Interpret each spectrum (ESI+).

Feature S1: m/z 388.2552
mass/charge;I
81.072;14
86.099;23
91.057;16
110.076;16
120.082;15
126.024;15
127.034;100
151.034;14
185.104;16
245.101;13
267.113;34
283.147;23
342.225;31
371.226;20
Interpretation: Tentative composition C16H38NO9+. A better scan would help confirm this. Some main peaks are unassigned, so the spectrum may be mixed. Elutes at 2.3 min.

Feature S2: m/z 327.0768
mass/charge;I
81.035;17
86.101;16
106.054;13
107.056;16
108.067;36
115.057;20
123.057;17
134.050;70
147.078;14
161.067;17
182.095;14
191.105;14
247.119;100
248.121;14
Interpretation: Tentative formulas, best first: C12H15N4O5S+ (score 0.10, explains 87%). Elutes at 2.3 min.

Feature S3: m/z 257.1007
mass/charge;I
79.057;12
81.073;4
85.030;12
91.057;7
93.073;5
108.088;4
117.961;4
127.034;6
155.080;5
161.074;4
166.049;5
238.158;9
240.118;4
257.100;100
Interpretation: Low-mass fragments fit 85.030 C4H5O2+, 79.057 C6H7+. Elutes at 2.4 min.

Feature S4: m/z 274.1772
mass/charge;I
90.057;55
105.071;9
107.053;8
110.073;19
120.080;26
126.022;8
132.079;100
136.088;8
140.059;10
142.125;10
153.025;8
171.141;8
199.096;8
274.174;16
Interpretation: Tentative composition C12H24N3O4+. A better scan would help confirm this. Estimated probability 0.76. Elutes at 2.4 min.
Assigned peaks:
- m/z 90.057 C3H8NO2+
- m/z 105.071 C8H9+
- m/z 110.073 C5H8N3+
- m/z 132.079 C4H10N3O2+
- m/z 136.088 C7H10N3+
- m/z 142.125 C8H16NO+
- m/z 171.141 C10H19O2+

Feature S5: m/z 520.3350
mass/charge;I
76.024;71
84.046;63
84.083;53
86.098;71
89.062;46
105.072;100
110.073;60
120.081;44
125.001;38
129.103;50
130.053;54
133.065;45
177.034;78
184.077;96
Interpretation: Low-mass fragments fit 89.062 C4H9O2+, 86.098 C5H12N+, 84.083 C5H10N+, 84.046 C4H6NO+. Commonly read as 89.062 (polyethylene glycol unit), 86.098 (leucine or isoleucine immonium), 84.083 (lysine or pipecolate immonium), though other structures fit. Elutes at 2.4 min.

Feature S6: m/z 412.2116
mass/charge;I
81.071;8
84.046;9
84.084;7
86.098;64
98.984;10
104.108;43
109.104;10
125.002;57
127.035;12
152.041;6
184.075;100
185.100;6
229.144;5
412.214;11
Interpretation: A weak lead: LPC 9:1;O, C17H34NO8P, [M+H]+. Estimated probability 0.86. Elutes at 2.4 min.
Assigned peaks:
- m/z 81.071 C6H9+
- m/z 84.046 C4H6NO+
- m/z 86.098 C5H12N+
- m/z 98.984 H4O4P+
- m/z 104.108 C5H14NO+
- m/z 109.104 C8H13+
- m/z 125.002 C2H6O4P+
- m/z 184.075 C5H15NO4P+
- m/z 185.100 C13H13O+
- m/z 229.144 C12H21O4+
- m/z 412.214 C17H35NO8P+ precursor

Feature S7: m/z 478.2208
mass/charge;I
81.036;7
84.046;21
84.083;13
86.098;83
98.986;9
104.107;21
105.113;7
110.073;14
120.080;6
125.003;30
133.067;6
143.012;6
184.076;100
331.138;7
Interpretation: Low-mass fragments fit 104.107 C5H14NO+, 86.098 C5H12N+, 84.083 C5H10N+, 84.046 C4H6NO+. Commonly read as 104.107 (choline), 84.046 (glutamate or glutamine fragment), though other structures fit. Elutes at 2.4 min.

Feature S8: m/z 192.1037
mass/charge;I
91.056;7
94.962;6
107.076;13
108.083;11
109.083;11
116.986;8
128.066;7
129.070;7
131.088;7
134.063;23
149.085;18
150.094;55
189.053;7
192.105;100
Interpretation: Tentative composition C11H14NO2+. Estimated probability 0.73. Elutes at 2.4 min.
Assigned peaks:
- m/z 91.056 C7H7+
- m/z 108.083 C7H10N+ loss of C4H4O2
- m/z 129.070 C10H9+ loss of CH5NO2
- m/z 131.088 C10H11+ loss of CH3NO2
- m/z 134.063 C8H8NO+ loss of C3H6O
- m/z 150.094 C9H12NO+ loss of C2H2O
- m/z 192.105 C11H14NO2+ precursor

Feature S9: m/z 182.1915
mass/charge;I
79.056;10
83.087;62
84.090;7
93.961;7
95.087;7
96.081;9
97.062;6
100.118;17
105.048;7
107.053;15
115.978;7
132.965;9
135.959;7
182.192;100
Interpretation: Tentative composition C12H24N+. A better scan would help confirm this. Estimated probability 0.82. Elutes at 2.4 min.
Assigned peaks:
- m/z 79.056 C6H7+
- m/z 83.087 C6H11+ loss of C6H13N
- m/z 95.087 C7H11+ loss of C5H13N
- m/z 96.081 C6H10N+ loss of C6H14
- m/z 182.192 C12H24N+ precursor

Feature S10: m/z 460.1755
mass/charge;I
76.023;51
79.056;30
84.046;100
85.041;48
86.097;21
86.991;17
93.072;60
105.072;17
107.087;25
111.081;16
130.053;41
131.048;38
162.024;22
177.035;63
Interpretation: Tentative composition C19H30N3O8S+. Estimated probability 0.61. Elutes at 2.4 min.
Candidates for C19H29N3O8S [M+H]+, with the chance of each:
- 0.10 CCC=CC=CC(CC(=O)O)SCC(NC(=O)CCC(N)C(=O)O)C(=O)NCC(=O)O (in silico)
- 0.90 none of these
Assigned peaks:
- m/z 76.023 C2H6NS+
- m/z 79.056 C6H7+
- m/z 84.046 C4H6NO+
- m/z 85.041 C3H5N2O+
- m/z 86.097 C5H12N+
- m/z 86.991 C3H3OS+
- m/z 93.072 C7H9+
- m/z 105.072 C8H9+
- m/z 107.087 C8H11+
- m/z 111.081 C7H11O+
- m/z 130.053 C5H8NO3+
- m/z 131.048 C4H7N2O3+
- m/z 162.024 C5H8NO3S+

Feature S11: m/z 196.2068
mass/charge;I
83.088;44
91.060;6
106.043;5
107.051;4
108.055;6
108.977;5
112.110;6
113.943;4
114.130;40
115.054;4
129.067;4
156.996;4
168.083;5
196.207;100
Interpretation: Tentatively N,N-Dicyclohexylmethylamine, CN(C1CCCCC1)C1CCCCC1 or a related isomer (C13H25N, [M+H]+). Estimated probability 0.68. Elutes at 2.4 min.
Candidates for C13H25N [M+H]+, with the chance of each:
- 0.41 N,N-Dicyclohexylmethylamine, CN(C1CCCCC1)C1CCCCC1
- 0.59 none of these
Assigned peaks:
- m/z 83.088 C6H11+
- m/z 114.130 C7H16N+ loss of C6H10
- m/z 196.207 C13H26N+ precursor

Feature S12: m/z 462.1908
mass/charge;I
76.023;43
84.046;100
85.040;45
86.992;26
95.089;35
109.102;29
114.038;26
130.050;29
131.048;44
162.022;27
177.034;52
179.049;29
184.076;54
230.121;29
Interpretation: Low-mass fragments fit 85.040 C3H5N2O+, 84.046 C4H6NO+. Commonly read as 84.046 (glutamate or glutamine fragment), though other structures fit. Elutes at 2.5 min.

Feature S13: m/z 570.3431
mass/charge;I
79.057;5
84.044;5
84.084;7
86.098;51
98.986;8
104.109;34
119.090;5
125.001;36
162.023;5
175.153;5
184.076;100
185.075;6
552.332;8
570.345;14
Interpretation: Low-mass fragments fit 104.109 C5H14NO+, 86.098 C5H12N+, 79.057 C6H7+. Commonly read as 104.109 (choline), though other structures fit. Elutes at 2.5 min.

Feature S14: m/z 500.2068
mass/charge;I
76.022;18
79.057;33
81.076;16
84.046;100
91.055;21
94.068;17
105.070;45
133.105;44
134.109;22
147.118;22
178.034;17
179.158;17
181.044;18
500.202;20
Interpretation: Low-mass fragments fit 94.068 C6H8N+, 84.046 C4H6NO+, 79.057 C6H7+. Commonly read as 84.046 (glutamate or glutamine fragment), though other structures fit. Elutes at 2.6 min.

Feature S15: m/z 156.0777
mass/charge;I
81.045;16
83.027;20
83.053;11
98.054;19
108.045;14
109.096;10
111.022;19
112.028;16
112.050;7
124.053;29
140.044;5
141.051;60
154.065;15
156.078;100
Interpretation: Tentative composition C6H10N3O2+. A better scan would help confirm this. Elutes at 2.6 min.

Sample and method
Organism: Mus musculus
MS platform: maXis
Health: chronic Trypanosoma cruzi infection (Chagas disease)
Material: heart tissue
Study: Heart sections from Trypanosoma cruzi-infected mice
